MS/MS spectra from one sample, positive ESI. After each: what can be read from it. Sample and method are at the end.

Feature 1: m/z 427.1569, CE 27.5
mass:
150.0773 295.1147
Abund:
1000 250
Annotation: Neutral losses: C5H8O4 to 295.1147. [M+H]+ of C16H22N6O8; best candidate, uncertain: CC(O)C(NC(=O)N(C)c1ncnc2c1ncn2C1OC(CO)C(O)C1O)C(=O)O. Class: Purine nucleosides.
Candidates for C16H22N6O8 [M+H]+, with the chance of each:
- 51% CC(O)C(NC(=O)N(C)c1ncnc2c1ncn2C1OC(CO)C(O)C1O)C(=O)O
- 3% CN(C(=O)NC1OCC(O)C1O)c1ncnc2c1ncn2C1OC(CO)C(O)C1O
- 46% something else

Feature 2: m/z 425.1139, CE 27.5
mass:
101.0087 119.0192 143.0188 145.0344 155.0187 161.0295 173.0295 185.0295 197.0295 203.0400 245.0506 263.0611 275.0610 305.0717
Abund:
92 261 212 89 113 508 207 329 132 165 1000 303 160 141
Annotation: Neutral losses: C6H10O5 to 263.0611, C6H12O6 to 245.0506. No formula scored well. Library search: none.

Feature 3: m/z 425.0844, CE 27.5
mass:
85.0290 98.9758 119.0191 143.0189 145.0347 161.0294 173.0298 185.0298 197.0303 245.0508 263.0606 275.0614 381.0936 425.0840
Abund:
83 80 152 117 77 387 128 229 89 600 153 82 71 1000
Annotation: Small ions: 85.0290 C4H5O2+. No formula scored well. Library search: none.

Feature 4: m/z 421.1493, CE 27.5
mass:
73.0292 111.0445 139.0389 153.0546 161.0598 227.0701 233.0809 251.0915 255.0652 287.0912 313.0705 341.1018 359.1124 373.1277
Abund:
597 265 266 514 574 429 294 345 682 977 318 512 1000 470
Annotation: Peaks explained: 359.1124 C19H19O7+, 287.0912 C16H15O5+, 255.0652 C15H11O4+, 73.0292 C3H5O2+. Ion C21H25O9+, likely [M+H]+ of C21H24O9; structure open.

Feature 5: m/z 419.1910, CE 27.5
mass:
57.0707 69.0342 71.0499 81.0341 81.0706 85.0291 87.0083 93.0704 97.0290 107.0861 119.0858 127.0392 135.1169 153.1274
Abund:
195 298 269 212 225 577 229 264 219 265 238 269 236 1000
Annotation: Main product ions: 153.1274 C10H17O+, 85.0291 C4H5O2+, 69.0342 C4H5O+. Ion C19H31O10+, likely [M+H]+ of C19H30O10; structure open.

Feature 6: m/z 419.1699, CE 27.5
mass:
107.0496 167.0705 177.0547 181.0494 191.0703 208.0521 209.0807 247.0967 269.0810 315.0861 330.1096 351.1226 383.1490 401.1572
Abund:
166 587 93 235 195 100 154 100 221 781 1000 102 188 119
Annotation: Neutral losses: 2 H2O to 383.1490. Main product ions: 315.0861 C17H15O6+, 167.0705 C9H11O3+. [M+H]+ of C22H26O8; best candidate, uncertain: syringaresinol, COc1cc(C2OCC3C(c4cc(OC)c(O)c(OC)c4)OCC23)cc(OC)c1O.
Candidates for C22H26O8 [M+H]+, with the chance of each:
- 64% syringaresinol, COc1cc(C2OCC3C(c4cc(OC)c(O)c(OC)c4)OCC23)cc(OC)c1O
- 36% something else

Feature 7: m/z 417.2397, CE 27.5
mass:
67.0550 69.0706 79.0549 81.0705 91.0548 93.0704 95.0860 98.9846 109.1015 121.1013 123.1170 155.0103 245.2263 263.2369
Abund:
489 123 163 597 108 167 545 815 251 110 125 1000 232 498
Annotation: Main product ions: 155.0103 C3H8O5P+, 98.9846 H4O4P+, 95.0860 C7H11+, 81.0705 C6H9+. Ion formula probably C21H38O6P+.
Candidates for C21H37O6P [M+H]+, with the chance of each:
- 43% CPA(18:2(9Z,12Z)/0:0), CCCCCC=CCC=CCCCCCCCC(=O)OCC1COP(=O)(O)O1
- 57% something else

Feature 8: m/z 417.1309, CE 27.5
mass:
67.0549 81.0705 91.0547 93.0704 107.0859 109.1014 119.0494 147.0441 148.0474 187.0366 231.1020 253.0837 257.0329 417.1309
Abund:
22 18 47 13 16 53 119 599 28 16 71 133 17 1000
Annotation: Assigned ions: 253.0837 C14H14NaO3+, 147.0441 C9H7O2+. Ion formula probably C23H22NaO6+.

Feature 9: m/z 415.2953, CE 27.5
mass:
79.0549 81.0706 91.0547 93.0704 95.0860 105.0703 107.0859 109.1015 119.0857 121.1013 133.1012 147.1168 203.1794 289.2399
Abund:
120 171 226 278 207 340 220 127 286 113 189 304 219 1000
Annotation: Peaks explained: 147.1168 C11H15+, 105.0703 C8H9+. Ion formula probably C25H39N2O3+.

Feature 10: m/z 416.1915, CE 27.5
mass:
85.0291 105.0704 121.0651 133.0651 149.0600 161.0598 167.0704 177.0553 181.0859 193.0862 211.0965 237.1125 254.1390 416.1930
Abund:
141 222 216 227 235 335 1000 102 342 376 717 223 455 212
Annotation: Neutral losses: C6H10O5 to 254.1390. Main product ions: 254.1390 C13H20NO4+, 211.0965 C11H15O4+, 193.0862 C11H13O3+, 181.0859 C10H13O3+, 167.0704 C9H11O3+, 161.0598 C10H9O2+. Ion formula probably C19H30NO9+.

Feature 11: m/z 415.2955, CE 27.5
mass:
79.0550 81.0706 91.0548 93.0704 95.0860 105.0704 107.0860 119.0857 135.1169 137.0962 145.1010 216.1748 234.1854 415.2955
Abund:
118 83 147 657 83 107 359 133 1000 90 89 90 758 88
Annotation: Ion formula probably C25H39N2O3+.

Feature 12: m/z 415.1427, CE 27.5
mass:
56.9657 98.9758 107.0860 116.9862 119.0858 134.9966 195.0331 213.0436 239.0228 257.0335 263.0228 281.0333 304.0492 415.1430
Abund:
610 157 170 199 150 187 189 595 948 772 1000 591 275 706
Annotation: Small ions: 119.0858 C9H11+, 107.0860 C8H11+. No formula scored well. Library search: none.

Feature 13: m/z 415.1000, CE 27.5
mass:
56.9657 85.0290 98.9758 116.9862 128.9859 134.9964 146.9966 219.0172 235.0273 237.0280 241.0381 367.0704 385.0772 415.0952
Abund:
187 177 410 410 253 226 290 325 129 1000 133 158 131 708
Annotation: Reads as calcium adduct ion (CaC12H25NO12+).

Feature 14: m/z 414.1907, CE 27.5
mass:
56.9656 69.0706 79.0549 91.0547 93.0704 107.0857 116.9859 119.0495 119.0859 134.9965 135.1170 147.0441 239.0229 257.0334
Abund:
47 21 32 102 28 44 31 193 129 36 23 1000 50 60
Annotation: Fragment formulas: 147.0441 C9H7O2+, 119.0495 C8H7O+. Ion C23H28NO6+, likely [M+NH4]+ of C23H24O6; structure open.
Candidates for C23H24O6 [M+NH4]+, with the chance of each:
- 9% CC(CC(C)OC(=O)C=Cc1ccc(O)cc1)OC(=O)C=Cc1ccc(O)cc1 (in silico)
- 4% CC(CCOC(=O)C=Cc1ccc(O)cc1)COC(=O)C=Cc1ccc(O)cc1 (in silico)
- 87% something else

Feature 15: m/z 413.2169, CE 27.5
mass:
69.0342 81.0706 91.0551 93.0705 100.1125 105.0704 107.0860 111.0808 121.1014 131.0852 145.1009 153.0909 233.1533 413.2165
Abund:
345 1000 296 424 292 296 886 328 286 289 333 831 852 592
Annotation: Neutral losses: C6H12O6 to 233.1533. Assigned ions: 233.1533 C15H21O2+, 153.0909 C9H13O2+, 107.0860 C8H11+, 81.0706 C6H9+. Ion C21H33O8+, likely [M+H]+ of C21H32O8; structure open.

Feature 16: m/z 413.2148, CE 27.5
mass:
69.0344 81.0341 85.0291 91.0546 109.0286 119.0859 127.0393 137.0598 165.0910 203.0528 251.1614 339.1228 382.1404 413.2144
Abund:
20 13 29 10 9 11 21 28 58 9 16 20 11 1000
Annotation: Neutral losses: C6H10O5 to 251.1614. Small ions: 127.0393 C6H7O3+, 85.0291 C4H5O2+, 81.0341 C5H5O+. Candidate ion formulas, none certain: C19H34NaO8+ (score 0.23, explains 80%). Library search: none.

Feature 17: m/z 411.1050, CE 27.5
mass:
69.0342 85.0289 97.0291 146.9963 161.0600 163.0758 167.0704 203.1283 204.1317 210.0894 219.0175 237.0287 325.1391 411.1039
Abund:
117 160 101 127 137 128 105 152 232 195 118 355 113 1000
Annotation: Small ions: 97.0291 C5H5O2+, 85.0289 C4H5O2+. No formula scored well. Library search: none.

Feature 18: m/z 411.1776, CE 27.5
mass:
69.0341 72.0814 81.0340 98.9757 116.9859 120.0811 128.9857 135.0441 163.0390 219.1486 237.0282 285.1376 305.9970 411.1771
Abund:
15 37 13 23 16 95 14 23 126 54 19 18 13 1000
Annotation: Small ions: 120.0811 C8H10N+, 72.0814 C4H10N+, 69.0341 C4H5O+. No formula scored well. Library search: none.

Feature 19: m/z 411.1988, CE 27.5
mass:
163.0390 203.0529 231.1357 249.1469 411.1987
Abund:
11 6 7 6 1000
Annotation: Neutral losses: C6H10O5 to 249.1469, C6H12O6 to 231.1357. Fragments: 231.1357 C13H20NaO2+, 203.0529 C6H12NaO6+, 163.0390 C9H7O3+. Ion C19H32NaO8+, likely [M+Na]+ of C19H32O8; structure open.
Candidates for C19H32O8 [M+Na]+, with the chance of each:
- 38% CC(=O)CCC1=C(C)C(OC2OC(CO)C(O)C(O)C2O)C(O)CC1(C)C
- 12% icariside B5, CC1=CC(=O)CC(C)(C)C1(O)CCC(C)OC1OC(CO)C(O)C(O)C1O
- 6% Icariside B8, CC(=O)CCC1=C(C)C(O)C(OC2OC(CO)C(O)C(O)C2O)CC1(C)C
- 44% something else

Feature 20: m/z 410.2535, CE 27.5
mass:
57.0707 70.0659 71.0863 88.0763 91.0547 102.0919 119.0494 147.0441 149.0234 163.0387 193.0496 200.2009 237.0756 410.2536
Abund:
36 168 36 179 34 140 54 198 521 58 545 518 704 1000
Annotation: Fragments: 237.0756 C12H13O5+, 193.0496 C10H9O4+, 149.0234 C8H5O3+. Ion C22H36NO6+, likely [M+H]+ of C22H35NO6; structure open.
Candidates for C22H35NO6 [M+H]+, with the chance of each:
- 16% CCCCCCCCN(CCO)CCOC(=O)c1ccc(C(=O)OCCO)cc1 (in silico)
- 84% something else

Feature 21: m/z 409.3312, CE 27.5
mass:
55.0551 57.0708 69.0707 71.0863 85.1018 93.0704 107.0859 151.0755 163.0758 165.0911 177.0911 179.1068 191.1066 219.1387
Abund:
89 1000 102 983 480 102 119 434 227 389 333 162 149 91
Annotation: Small ions: 107.0859 C8H11+, 93.0704 C7H9+, 85.1018 C6H13+. No formula scored well. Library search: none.

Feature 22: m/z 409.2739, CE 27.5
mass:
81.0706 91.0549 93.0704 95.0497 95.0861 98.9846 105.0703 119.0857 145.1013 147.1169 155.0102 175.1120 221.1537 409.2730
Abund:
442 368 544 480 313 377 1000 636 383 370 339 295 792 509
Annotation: Fragments: 221.1537 C14H21O2+, 119.0857 C9H11+, 105.0703 C8H9+, 93.0704 C7H9+. Ion C27H37O3+, likely [M+H]+ of C27H36O3; structure open.
Candidates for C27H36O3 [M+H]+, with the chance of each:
- 23% Apo-10'-violaxanthal, CC(C=CC=O)=CC=CC=C(C)C=CC=C(C)C=CC12OC1(C)CC(O)CC2(C)C
- 5% CC(C=CC=O)=CC=CC=C(C)C=CC=C(C)C1C=C2C(C)(C)CC(O)CC2(C)O1 (in silico)
- 3% CC(=O)CCCC(C)(C)C(=O)C=CC(C)=CC=CC(C)=CC=CC=C(C)C=CC=O
- 69% something else

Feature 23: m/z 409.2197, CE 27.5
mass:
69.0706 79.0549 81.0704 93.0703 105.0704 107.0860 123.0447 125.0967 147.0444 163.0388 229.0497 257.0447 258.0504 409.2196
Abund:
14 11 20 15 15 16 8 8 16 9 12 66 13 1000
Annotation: Small ions: 107.0860 C8H11+, 93.0703 C7H9+, 81.0704 C6H9+. No formula scored well. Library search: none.

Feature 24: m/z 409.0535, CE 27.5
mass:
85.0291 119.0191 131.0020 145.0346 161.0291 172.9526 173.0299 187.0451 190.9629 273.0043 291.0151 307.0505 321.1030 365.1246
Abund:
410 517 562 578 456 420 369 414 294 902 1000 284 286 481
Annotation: Candidate ion formulas, none certain: C11H20N2NaO9P2+ (score 0.79, explains 79%). If right, neutral C11H20N2O9P2, [M+Na]+. Under C11H20N2NaO9P2+: main product ions: 172.9526 C3H4NaO3P2+, 85.0291 C4H5O2+. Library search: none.

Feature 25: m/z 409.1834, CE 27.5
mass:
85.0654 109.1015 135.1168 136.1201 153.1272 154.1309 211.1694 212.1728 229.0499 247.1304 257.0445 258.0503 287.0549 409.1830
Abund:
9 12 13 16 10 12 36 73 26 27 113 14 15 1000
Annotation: Neutral losses: C6H10O5 to 247.1304. Small ions: 153.1272 C10H17O+, 135.1168 C10H15+, 109.1015 C8H13+. No formula scored well. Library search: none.

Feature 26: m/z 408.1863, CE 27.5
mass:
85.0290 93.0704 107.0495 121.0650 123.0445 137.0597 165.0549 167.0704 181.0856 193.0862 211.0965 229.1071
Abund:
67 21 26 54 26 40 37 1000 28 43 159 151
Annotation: Fragment formulas: 211.0965 C11H15O4+, 167.0704 C9H11O3+. Tentatively COc1cc(CC(O)CO)cc(OC)c1OC1OC(CO)C(O)C(O)C1O or a related isomer (C17H26O10, [M+NH4]+).
Candidates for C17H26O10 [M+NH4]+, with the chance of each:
- 51% COc1cc(CC(O)CO)cc(OC)c1OC1OC(CO)C(O)C(O)C1O
- 10% Todatriol glucoside, COc1cc(CC(O)COC2OC(CO)C(O)C(O)C2O)cc(O)c1OC
- 6% COc1cc(CC(O)COC2OC(CO)C(O)C(O)C2O)cc(OC)c1O
- 33% something else

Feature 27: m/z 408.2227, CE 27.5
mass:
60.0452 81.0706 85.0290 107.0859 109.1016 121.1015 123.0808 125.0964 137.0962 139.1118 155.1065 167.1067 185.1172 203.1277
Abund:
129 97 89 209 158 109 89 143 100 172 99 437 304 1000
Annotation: Fragment formulas: 203.1277 C10H19O4+, 167.1067 C10H15O2+. Ion formula probably C18H34NO9+.

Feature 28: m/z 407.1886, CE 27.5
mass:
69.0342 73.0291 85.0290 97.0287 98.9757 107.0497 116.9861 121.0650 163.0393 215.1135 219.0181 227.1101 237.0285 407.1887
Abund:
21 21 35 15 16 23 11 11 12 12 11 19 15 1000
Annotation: Small ions: 107.0497 C7H7O+, 85.0290 C4H5O2+, 73.0291 C3H5O2+. No formula scored well. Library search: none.

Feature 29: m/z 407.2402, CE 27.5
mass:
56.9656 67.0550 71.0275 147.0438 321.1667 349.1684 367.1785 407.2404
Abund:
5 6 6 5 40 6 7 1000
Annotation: Ion formula probably C21H36NaO6+.
Candidates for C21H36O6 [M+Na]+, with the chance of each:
- 11% 1,3,5-tris(2-propan-2-yloxyethoxy)benzene, CC(C)OCCOc1cc(OCCOC(C)C)cc(OCCOC(C)C)c1
- 89% something else

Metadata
Source given for the study: Michelia maudiae
MS platform: Q Exactive
Data set: Reference metabolome of Michelia maudiae, several tissues, redundant spectra removed
